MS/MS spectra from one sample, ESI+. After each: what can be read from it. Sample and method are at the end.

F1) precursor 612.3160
79.0548(17)(C6H7+) 91.0546(12)(C7H7+) 93.0703(16)(C7H9+) 95.0495(11)(C6H7O+) 105.0702(19)(C8H9+) 107.0858(25)(C8H11+) 117.0701(11)(C9H9+) 119.0856(10)(C9H11+)
129.0699(12)(C10H9+) 131.0855(27)(C10H11+) 133.1012(10)(C10H13+) 144.0932(17)(C11H12+•) 159.0806(17)(C11H11O+) 159.1167(99)(C12H15+) 169.1011(19)(C13H13+) 172.0881(83)(C12H12O+•)
187.1116(100)(C13H15O+) 438.2287(9)(C26H32NO5+)
ID: Ion formula probably C34H46NO9+. Estimated probability 0.54. Retention 10.1 min.

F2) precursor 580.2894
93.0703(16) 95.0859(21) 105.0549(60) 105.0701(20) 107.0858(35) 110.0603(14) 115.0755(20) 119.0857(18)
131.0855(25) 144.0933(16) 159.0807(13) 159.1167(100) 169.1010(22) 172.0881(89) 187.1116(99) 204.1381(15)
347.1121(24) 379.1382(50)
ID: Fragments with one fitting formula: 169.1010 C13H13+, 159.1167 C12H15+, 131.0855 C10H11+, 119.0857 C9H11+, 115.0755 C6H11O2+, 110.0603 C6H8NO+, 107.0858 C8H11+, 105.0701 C8H9+, 105.0549 C4H9O3+, 95.0859 C7H11+, 93.0703 C7H9+. Formula candidates: C33H42NO8+ (score 0.21, explains 100%). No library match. Retention 10.1 min.

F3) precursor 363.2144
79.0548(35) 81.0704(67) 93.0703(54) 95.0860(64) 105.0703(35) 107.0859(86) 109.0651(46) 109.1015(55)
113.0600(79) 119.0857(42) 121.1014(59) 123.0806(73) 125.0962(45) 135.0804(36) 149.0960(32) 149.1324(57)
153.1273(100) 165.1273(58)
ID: Fragments with one fitting formula: 165.1273 C11H17O+, 153.1273 C10H17O+, 149.1324 C11H17+, 149.0960 C10H13O+, 135.0804 C9H11O+, 125.0962 C8H13O+, 123.0806 C8H11O+, 121.1014 C9H13+, 119.0857 C9H11+, 113.0600 C6H9O2+, 109.1015 C8H13+, 109.0651 C7H9O+, 107.0859 C8H11+, 105.0703 C8H9+, 95.0860 C7H11+, 93.0703 C7H9+, 81.0704 C6H9+, 79.0548 C6H7+. Formula candidates: C19H32NaO5+ (score 0.13, explains 100%). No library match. Retention 10.2 min.

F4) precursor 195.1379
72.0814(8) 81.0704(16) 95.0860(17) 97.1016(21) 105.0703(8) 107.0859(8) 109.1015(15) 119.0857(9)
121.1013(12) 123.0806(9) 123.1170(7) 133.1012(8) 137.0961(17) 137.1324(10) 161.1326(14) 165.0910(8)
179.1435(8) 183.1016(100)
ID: The ion is C12H19O2+. Retention 10.2 min.

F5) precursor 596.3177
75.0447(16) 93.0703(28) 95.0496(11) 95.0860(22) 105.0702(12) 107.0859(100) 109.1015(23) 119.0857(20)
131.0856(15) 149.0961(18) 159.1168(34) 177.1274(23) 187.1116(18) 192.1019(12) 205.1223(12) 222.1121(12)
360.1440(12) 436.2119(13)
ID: Fragments with one fitting formula: 159.1168 C12H15+, 149.0961 C10H13O+, 131.0856 C10H11+, 119.0857 C9H11+, 109.1015 C8H13+, 107.0859 C8H11+, 105.0702 C8H9+, 95.0860 C7H11+, 95.0496 C6H7O+, 93.0703 C7H9+. Formula candidates: C29H46N3O10+ (score 0.49, explains 91%). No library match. Retention 10.3 min.

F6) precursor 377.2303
81.0705(7)(C6H9+) 83.0497(4)(C5H7O+) 93.0704(7)(C7H9+) 95.0860(13)(C7H11+) 105.0703(6)(C8H9+) 107.0859(12)(C8H11+) 109.0651(6)(C7H9O+) 109.1015(7)(C8H13+)
119.0857(6)(C9H11+) 121.1013(7)(C9H13+) 123.0806(19)(C8H11O+) 125.0963(5)(C8H13O+) 133.1013(5)(C10H13+) 135.1169(11)(C10H15+) 141.0910(5)(C8H13O2+) 151.0754(16)(C9H11O2+)
237.1119(7)(C13H17O4+) 377.2308(100)(precursor)
ID: Likely formula C20H34O5 ([M+Na]+, ion C20H34NaO5+). This scan alone may not settle the call. Estimated probability 0.89. Retention 10.3 min.

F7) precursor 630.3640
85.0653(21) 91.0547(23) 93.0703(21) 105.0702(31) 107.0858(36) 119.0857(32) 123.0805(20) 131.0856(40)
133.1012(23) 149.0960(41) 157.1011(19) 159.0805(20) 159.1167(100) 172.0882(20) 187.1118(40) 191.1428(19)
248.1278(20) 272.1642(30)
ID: Formula candidates: C35H52NO9+ (score 0.72, explains 100%). Assuming C35H52NO9+: fragments: 272.1642 C17H22NO2+, 248.1278 C14H18NO3+, 191.1428 C13H19O+, 187.1118 C13H15O+, 159.1167 C12H15+, 159.0805 C11H11O+, 157.1011 C12H13+, 149.0960 C10H13O+, 133.1012 C10H13+, 131.0856 C10H11+, 123.0805 C8H11O+, 119.0857 C9H11+, 107.0858 C8H11+, 105.0702 C8H9+, 93.0703 C7H9+, 91.0547 C7H7+, 85.0653 C5H9O+. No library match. Retention 10.3 min.

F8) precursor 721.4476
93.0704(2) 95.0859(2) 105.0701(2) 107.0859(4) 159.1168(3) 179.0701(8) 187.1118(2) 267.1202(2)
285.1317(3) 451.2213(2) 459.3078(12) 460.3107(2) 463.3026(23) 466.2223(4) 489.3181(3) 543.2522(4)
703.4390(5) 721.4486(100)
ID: Precursor loses H2O to 703.4390. Fragments with one fitting formula: 159.1168 C12H15+, 107.0859 C8H11+, 105.0701 C8H9+, 95.0859 C7H11+, 93.0704 C7H9+. No formula scored well. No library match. Retention 10.3 min.

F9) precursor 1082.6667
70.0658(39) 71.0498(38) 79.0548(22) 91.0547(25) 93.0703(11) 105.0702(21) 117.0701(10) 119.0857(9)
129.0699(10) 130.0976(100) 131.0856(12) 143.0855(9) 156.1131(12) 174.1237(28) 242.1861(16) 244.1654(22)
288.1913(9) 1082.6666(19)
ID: Fragments with one fitting formula: 174.1237 C7H16N3O2+, 156.1131 C7H14N3O+, 143.0855 C11H11+, 131.0856 C10H11+, 130.0976 C5H12N3O+, 129.0699 C10H9+, 119.0857 C9H11+, 117.0701 C9H9+, 105.0702 C8H9+, 93.0703 C7H9+, 91.0547 C7H7+, 79.0548 C6H7+. No formula scored well. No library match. Retention 10.3 min.

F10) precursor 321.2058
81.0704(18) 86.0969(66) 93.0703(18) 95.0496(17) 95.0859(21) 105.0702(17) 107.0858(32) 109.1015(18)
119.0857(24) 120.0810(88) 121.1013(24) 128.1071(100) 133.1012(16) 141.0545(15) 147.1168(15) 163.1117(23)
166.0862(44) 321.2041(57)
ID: Fragments with one fitting formula: 163.1117 C11H15O+, 147.1168 C11H15+, 141.0545 C7H9O3+, 133.1012 C10H13+, 128.1071 C7H14NO+, 121.1013 C9H13+, 120.0810 C8H10N+, 119.0857 C9H11+, 109.1015 C8H13+, 107.0858 C8H11+, 105.0702 C8H9+, 95.0859 C7H11+, 95.0496 C6H7O+, 93.0703 C7H9+, 86.0969 C5H12N+, 81.0704 C6H9+. No formula scored well. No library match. Retention 10.3 min.

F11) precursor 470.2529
79.0548(16)(C6H7+) 91.0547(15)(C7H7+) 93.0703(25)(C7H9+) 95.0860(12)(C7H11+) 105.0702(23)(C8H9+) 107.0859(100)(C8H11+) 109.0650(8)(C7H9O+) 109.1015(8)(C8H13+)
119.0857(28)(C9H11+) 131.0856(17)(C10H11+) 133.1013(18)(C10H13+) 135.1168(8)(C10H15+) 159.1168(24)(C12H15+) 161.0961(10)(C11H13O+) 161.1325(26)(C12H17+) 172.0882(14)(C12H12O+•)
187.1117(15)(C13H15O+) 189.1275(31)(C13H17O+)
ID: Ion formula probably C27H36NO6+. Estimated probability 0.59. Retention 10.3 min.

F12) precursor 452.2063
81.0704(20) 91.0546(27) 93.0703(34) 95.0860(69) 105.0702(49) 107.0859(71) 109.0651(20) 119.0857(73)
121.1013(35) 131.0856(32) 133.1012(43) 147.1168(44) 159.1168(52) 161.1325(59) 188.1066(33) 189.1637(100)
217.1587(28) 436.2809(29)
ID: Formula candidates: C26H30NO6+ (score 0.86, explains 91%); C18H34N3O8S+ (score 0.08, explains 91%). If right, neutral C26H29NO6, [M+H]+. Assuming C26H30NO6+: main product ions: 217.1587 C15H21O+, 189.1637 C14H21+, 188.1066 C12H14NO+, 161.1325 C12H17+, 159.1168 C12H15+, 147.1168 C11H15+, 133.1012 C10H13+, 131.0856 C10H11+, 121.1013 C9H13+, 119.0857 C9H11+, 109.0651 C7H9O+, 107.0859 C8H11+, 105.0702 C8H9+, 95.0860 C7H11+, 93.0703 C7H9+, 91.0546 C7H7+, 81.0704 C6H9+. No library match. Retention 10.4 min.

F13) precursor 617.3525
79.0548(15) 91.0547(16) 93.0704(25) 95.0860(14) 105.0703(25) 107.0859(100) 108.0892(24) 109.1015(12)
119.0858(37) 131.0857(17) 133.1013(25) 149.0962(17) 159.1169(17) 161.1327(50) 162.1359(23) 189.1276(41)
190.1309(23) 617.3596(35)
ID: Formula candidates: C31H53O12+ (score 0.52, explains 81%). If right, neutral C31H52O12, [M+H]+. Assuming C31H53O12+: assigned ions: 189.1276 C13H17O+, 161.1327 C12H17+, 159.1169 C12H15+, 149.0962 C10H13O+, 133.1013 C10H13+, 131.0857 C10H11+, 119.0858 C9H11+, 109.1015 C8H13+, 107.0859 C8H11+, 105.0703 C8H9+, 95.0860 C7H11+, 93.0704 C7H9+, 91.0547 C7H7+, 79.0548 C6H7+. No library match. Retention 10.4 min.

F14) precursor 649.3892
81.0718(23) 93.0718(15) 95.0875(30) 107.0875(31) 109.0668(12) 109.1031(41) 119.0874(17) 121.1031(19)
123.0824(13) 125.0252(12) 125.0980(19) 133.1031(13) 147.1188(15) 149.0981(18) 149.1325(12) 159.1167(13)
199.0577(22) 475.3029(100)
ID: Fragments with one fitting formula: 159.1167 C12H15+, 149.1325 C11H17+. No formula scored well. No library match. Retention 10.5 min.

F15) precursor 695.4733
81.0704(44)(C6H9+) 93.0703(36)(C7H9+) 95.0860(100)(C7H11+) 107.0859(92)(C8H11+) 109.1015(67)(C8H13+) 119.0857(48)(C9H11+) 121.1013(60)(C9H13+) 123.0806(34)(C8H11O+)
123.1169(54)(C9H15+) 125.0962(43)(C8H13O+) 127.1118(37)(C8H15O+) 129.0911(42)(C7H13O2+) 133.1012(46)(C10H13+) 147.1168(40)(C11H15+) 159.1167(45)(C12H15+) 161.1324(32)(C12H17+)
169.1222(46)(C10H17O2+) 419.3154(60)(C26H43O4+)
ID: Ion formula probably C39H67O10+. Estimated probability 0.79. Retention 10.5 min.
Possible structures for C39H66O10 [M+H]+ (probability): CC1CC(C)C(O)(CO)OC1C1CC(C)C(C2(C)CCC(C3(C)CC(C)C4(OC(CC5CCC(C)C(C(C)C(=O)O)O5)CCC4C)O3)O2)O1 (5%); COC1CC(CC2CCC(C)C(C(C)C(=O)O)O2)OC2(OC(C)(C3CCC(C)(C4OC(C5OC(O)C(C)CC5C)CC4C)O3)CC2C)C1C (5%); CC(=CC(C)C(=O)O)CCC(O)CC1CC(O)C(C)C2(O1)OC(C)(C1CCC(C)(C3OC(C4OC(CO)C(C)CC4C)CC3C)O1)CC2C (4%); other (86%)

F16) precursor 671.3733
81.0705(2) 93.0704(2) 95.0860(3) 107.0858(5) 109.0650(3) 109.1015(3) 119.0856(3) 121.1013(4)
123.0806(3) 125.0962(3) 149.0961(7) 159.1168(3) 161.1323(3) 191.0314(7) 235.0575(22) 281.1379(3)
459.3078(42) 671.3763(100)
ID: Fragments with one fitting formula: 161.1323 C12H17+, 159.1168 C12H15+, 149.0961 C10H13O+, 125.0962 C8H13O+, 123.0806 C8H11O+, 121.1013 C9H13+, 119.0856 C9H11+, 109.1015 C8H13+, 109.0650 C7H9O+, 107.0858 C8H11+, 95.0860 C7H11+, 93.0704 C7H9+, 81.0705 C6H9+. No formula scored well. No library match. Retention 10.6 min.

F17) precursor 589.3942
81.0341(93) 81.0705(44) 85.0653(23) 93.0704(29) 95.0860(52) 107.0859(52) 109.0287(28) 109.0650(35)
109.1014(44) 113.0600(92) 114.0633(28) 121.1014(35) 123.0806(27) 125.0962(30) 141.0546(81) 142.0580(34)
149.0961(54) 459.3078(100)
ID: Fragments with one fitting formula: 149.0961 C10H13O+, 141.0546 C7H9O3+, 125.0962 C8H13O+, 123.0806 C8H11O+, 121.1014 C9H13+, 113.0600 C6H9O2+, 109.1014 C8H13+, 109.0650 C7H9O+, 109.0287 C6H5O2+, 107.0859 C8H11+, 95.0860 C7H11+, 93.0704 C7H9+, 85.0653 C5H9O+, 81.0705 C6H9+, 81.0341 C5H5O+. No formula scored well. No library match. Retention 10.6 min.

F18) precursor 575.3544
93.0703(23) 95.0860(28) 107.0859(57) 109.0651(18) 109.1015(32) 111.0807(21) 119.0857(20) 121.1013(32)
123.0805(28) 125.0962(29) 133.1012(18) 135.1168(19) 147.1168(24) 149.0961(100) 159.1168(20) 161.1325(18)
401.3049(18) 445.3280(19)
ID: Fragments with one fitting formula: 161.1325 C12H17+, 159.1168 C12H15+, 149.0961 C10H13O+, 147.1168 C11H15+, 135.1168 C10H15+, 133.1012 C10H13+, 125.0962 C8H13O+, 123.0805 C8H11O+, 121.1013 C9H13+, 119.0857 C9H11+, 111.0807 C7H11O+, 109.1015 C8H13+, 109.0651 C7H9O+, 107.0859 C8H11+, 95.0860 C7H11+, 93.0703 C7H9+. Formula candidates: C28H51N2O10+ (score 0.16, explains 100%). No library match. Retention 10.7 min.

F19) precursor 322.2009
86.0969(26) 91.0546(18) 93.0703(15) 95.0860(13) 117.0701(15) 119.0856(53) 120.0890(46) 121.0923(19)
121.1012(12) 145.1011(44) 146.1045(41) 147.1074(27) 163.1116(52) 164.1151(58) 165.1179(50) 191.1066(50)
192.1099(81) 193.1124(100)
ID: The ion is C18H28NO4+. Some main peaks are unassigned, so the spectrum may be mixed. Retention 10.7 min.

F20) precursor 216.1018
128.0621(8)(C10H8+•) 130.0652(6)(C9H8N+ (loss of C4H6O2)) 143.0854(9)(C11H11+ (loss of C2H3NO2)) 145.0884(14)(C10H11N+•) 156.0567(15)(C11H8O+•) 157.0647(10)(C11H9O+ (loss of C2H5NO)) 160.1119(13)(C11H14N+ (loss of C2O2)) 161.0470(8)(C9H7NO2+•)
161.0959(9)(C11H13O+ (loss of C2HNO)) 170.0962(6)(C12H12N+ (loss of CH2O2)) 171.0801(26)(C12H11O+ (loss of CH3NO)) 173.0834(12)(C11H11NO+•) 174.0548(12)(C10H8NO2+ (loss of C3H6)) 186.0548(6)(C11H8NO2+ (loss of C2H6)) 188.1068(9)(C12H14NO+ (loss of CO)) 198.0912(7)(C13H12NO+ (loss of H2O))
201.0783(16)(C12H11NO2+•) 216.1017(100)(precursor)
ID: Likely formula C13H13NO2 ([M+H]+, ion C13H14NO2+). Estimated probability 0.79. Retention 10.7 min.

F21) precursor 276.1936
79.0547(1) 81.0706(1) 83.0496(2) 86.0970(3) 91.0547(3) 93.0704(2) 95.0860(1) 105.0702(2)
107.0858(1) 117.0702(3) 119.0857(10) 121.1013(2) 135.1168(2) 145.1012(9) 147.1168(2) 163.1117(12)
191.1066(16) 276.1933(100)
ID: Fragments with one fitting formula: 135.1168 C10H15+, 121.1013 C9H13+, 107.0858 C8H11+, 95.0860 C7H11+, 93.0704 C7H9+, 86.0970 C5H12N+, 83.0496 C5H7O+, 79.0547 C6H7+. No formula scored well. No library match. Retention 10.7 min.

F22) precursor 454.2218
79.0548(9)(C6H7+) 91.0546(12)(C7H7+) 93.0703(30)(C7H9+) 105.0702(21)(C8H9+) 107.0858(100)(C8H11+) 119.0856(29)(C9H11+) 131.0856(19)(C10H11+) 133.1012(20)(C10H13+)
159.1168(18)(C12H15+) 160.1201(10) 161.0963(10)(C11H13O+) 161.1326(45)(C12H17+) 172.0881(12)(C12H12O+•) 173.0917(9) 187.1117(10)(C13H15O+) 189.1275(57)(C13H17O+)
406.1923(13) 424.2032(16)
ID: The ion is C26H32NO6+. This scan alone may not settle the call. Estimated probability 0.95. Retention 10.8 min.

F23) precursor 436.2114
81.0704(30)(C6H9+) 93.0703(32)(C7H9+) 95.0859(42)(C7H11+) 99.0808(32)(C6H11O+) 105.0702(27)(C8H9+) 107.0858(100)(C8H11+) 109.1014(94)(C8H13+) 119.0857(31)(C9H11+)
123.1169(32)(C9H15+) 125.0961(38)(C8H13O+) 127.1118(34)(C8H15O+) 133.1011(37)(C10H13+) 151.1116(63)(C10H15O+) 165.1273(70)(C11H17O+) 169.1221(27)(C10H17O2+) 339.1416(37)
377.1936(32) 405.1885(63)
ID: Ion formula probably C26H30NO5+. This ion alone may not settle the call. Estimated probability 0.64. Retention 10.8 min.

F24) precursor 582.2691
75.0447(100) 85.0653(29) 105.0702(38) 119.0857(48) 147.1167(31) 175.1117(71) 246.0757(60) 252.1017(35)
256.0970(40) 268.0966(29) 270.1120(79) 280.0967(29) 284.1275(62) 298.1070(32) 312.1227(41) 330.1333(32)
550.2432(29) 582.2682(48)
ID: Precursor loses CH4O to 550.2432. Fragments with one fitting formula: 147.1167 C11H15+, 119.0857 C9H11+, 105.0702 C8H9+, 85.0653 C5H9O+. No formula scored well. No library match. Retention 10.8 min.

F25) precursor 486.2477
91.0547(32)(C7H7+) 105.0702(39)(C8H9+) 107.0858(44)(C8H11+) 109.0652(38)(C7H9O+) 119.0857(36)(C9H11+) 123.0806(37)(C8H11O+) 131.0858(37)(C10H11+) 152.0342(80)(C7H6NO3+)
153.0378(28) 159.0807(30)(C11H11O+) 159.1168(100)(C12H15+) 160.1201(73) 172.0882(40)(C12H12O+•) 173.0923(34) 187.1116(60)(C13H15O+) 188.1152(57)
423.1994(41) 455.2257(29)
ID: Ion formula probably C27H36NO7+. Estimated probability 0.56. Retention 10.8 min.

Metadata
Organism: Streptomyces sp. 11-1-2
MS platform: Q Exactive
Genotype: wild type
Time: 14 days
Strain: 11-1-2
Material: agar culture ethyl acetate extract
Medium: yeast extract-malt extract-starch agar
Data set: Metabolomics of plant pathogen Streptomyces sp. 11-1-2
